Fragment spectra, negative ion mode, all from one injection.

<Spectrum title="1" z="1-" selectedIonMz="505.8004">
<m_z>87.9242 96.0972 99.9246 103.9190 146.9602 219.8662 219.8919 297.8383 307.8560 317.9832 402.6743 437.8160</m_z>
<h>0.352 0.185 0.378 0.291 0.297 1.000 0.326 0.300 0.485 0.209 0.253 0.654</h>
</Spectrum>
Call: Reads as inorganic or metal-containing ion. Estimated probability 0.65. Retention 1.1 min. Energy setting: 40.

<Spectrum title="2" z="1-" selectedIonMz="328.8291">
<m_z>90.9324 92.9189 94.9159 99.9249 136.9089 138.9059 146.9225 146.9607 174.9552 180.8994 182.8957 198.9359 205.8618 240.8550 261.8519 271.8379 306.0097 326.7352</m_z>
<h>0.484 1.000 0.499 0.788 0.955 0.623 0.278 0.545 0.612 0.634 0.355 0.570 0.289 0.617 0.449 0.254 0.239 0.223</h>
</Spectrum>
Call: Reads as inorganic or metal-containing ion. Estimated probability 0.80. Retention 1.1 min. Energy setting: 40.

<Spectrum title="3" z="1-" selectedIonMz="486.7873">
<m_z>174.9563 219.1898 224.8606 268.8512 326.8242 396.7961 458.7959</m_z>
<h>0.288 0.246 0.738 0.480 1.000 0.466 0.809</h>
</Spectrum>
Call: Reads as inorganic or metal-containing ion. Estimated probability 0.80. Retention 1.1 min. Energy setting: 40.

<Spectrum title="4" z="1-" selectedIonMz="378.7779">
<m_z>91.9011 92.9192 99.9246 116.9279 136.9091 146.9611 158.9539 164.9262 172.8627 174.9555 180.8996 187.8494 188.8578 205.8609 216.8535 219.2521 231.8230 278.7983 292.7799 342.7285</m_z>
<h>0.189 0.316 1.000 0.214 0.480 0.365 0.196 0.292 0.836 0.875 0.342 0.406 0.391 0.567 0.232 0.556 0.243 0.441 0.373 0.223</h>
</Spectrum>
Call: Reads as inorganic or metal-containing ion. Estimated probability 0.65. The spectrum may be mixed. Retention 1.1 min. Energy setting: 40.

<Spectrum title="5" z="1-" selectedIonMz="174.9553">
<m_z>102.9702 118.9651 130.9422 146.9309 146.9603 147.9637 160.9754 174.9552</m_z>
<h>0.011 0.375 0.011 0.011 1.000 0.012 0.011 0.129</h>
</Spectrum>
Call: Reads as inorganic or metal-containing ion. Estimated probability 0.80. Retention 1.1 min. Energy setting: 40.

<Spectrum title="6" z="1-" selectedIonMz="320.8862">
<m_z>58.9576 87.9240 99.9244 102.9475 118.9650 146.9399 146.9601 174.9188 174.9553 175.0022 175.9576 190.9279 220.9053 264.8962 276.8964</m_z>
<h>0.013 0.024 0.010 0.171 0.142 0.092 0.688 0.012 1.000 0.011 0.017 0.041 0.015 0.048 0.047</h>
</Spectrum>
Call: Reads as inorganic or metal-containing ion. Estimated probability 0.80. Retention 1.1 min. Energy setting: 40.

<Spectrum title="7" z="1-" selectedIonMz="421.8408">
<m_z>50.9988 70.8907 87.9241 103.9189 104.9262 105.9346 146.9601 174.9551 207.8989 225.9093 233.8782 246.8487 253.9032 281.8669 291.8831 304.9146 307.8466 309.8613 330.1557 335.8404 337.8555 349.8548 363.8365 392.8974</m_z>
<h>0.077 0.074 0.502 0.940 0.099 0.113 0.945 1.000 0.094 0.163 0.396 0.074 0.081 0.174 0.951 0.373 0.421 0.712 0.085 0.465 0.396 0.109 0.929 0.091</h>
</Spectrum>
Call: Reads as inorganic or metal-containing ion. Estimated probability 0.80. Retention 1.1 min. Energy setting: 40.

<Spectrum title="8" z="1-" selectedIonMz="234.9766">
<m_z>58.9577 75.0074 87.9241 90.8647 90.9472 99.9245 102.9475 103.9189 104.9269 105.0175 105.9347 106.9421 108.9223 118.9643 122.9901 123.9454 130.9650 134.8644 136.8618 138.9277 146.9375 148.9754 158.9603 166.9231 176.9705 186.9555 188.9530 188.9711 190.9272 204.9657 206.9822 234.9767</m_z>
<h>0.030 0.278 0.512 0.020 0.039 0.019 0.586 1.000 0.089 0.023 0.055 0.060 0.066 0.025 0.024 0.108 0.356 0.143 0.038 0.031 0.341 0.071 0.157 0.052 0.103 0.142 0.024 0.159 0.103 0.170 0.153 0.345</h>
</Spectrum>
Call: Reads as inorganic or metal-containing ion. Estimated probability 0.80. Retention 1.1 min. Energy setting: 40.

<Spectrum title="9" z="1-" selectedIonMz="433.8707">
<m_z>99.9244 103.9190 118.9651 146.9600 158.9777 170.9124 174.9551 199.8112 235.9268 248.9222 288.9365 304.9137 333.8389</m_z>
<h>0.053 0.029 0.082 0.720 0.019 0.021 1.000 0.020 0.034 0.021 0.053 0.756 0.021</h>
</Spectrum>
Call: Reads as inorganic or metal-containing ion. Estimated probability 0.80. Retention 1.1 min. Energy setting: 40.

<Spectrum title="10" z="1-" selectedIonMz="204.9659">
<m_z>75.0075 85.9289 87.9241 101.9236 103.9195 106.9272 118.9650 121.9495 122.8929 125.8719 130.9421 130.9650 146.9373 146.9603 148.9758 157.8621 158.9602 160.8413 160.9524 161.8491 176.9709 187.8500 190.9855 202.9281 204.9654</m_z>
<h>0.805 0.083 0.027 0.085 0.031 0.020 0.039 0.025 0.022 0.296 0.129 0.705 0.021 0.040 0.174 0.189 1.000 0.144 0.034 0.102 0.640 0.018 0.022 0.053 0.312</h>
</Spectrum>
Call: Reads as inorganic or metal-containing ion. Estimated probability 0.80. Retention 1.1 min. Energy setting: 40.

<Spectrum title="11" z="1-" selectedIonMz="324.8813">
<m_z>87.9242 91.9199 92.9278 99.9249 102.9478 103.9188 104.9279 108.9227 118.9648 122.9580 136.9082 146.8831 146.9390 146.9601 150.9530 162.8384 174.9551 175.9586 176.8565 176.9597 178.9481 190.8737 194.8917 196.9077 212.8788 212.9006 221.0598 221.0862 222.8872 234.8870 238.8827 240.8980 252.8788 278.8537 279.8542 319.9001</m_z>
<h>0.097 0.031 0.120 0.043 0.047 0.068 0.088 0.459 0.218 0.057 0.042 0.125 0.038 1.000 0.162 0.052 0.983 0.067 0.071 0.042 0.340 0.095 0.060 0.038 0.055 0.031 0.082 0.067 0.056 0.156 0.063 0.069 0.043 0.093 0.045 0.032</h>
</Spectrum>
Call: Reads as inorganic or metal-containing ion. Estimated probability 0.80. Retention 1.1 min. Energy setting: 40.

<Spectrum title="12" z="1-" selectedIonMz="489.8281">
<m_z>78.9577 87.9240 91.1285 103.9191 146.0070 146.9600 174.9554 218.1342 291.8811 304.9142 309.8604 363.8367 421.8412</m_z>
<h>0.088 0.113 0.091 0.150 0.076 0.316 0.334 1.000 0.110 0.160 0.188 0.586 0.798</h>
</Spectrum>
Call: Reads as inorganic or metal-containing ion. Estimated probability 0.65. Retention 1.1 min. Energy setting: 40.

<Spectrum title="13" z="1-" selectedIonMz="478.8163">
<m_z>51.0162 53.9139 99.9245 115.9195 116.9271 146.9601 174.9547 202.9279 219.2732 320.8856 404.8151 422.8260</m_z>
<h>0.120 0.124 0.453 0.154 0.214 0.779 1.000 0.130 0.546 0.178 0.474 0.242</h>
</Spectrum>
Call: Reads as inorganic or metal-containing ion. Estimated probability 0.65. Retention 1.1 min. Energy setting: 40.

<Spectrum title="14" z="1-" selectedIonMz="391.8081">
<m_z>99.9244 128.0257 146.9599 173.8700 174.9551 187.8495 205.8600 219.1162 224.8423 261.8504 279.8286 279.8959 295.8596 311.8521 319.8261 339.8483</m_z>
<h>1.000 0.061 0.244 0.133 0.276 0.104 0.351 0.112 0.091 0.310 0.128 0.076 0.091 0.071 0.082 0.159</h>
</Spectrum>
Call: Reads as inorganic or metal-containing ion. Estimated probability 0.80. Retention 1.1 min. Energy setting: 40.

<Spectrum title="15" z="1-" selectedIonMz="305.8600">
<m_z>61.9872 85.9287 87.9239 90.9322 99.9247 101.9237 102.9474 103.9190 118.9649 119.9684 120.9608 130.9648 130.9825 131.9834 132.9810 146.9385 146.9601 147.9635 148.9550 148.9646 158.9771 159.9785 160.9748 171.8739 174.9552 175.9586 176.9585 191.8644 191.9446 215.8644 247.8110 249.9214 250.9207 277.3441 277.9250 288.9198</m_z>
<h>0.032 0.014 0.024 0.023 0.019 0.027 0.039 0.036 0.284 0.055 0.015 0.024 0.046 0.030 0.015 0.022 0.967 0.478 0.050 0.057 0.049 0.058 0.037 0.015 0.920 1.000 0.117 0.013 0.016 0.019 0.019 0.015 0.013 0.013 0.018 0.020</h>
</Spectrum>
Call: Reads as inorganic or metal-containing ion. Estimated probability 0.80. The spectrum may be mixed. Retention 1.1 min. Energy setting: 40.

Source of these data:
Organism or sample type: Edwardsiella tarda
Mass spectrometer: Agilent 6470A
Preparation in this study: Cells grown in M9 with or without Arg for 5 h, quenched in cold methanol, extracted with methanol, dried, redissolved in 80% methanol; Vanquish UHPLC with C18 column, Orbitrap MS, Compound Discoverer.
Sample metadata: strain: ATCC 15947; medium: M9 minimal medium; material: Bacterial cells; treatment: exogenous L-arginine; time: 5 h
Dataset: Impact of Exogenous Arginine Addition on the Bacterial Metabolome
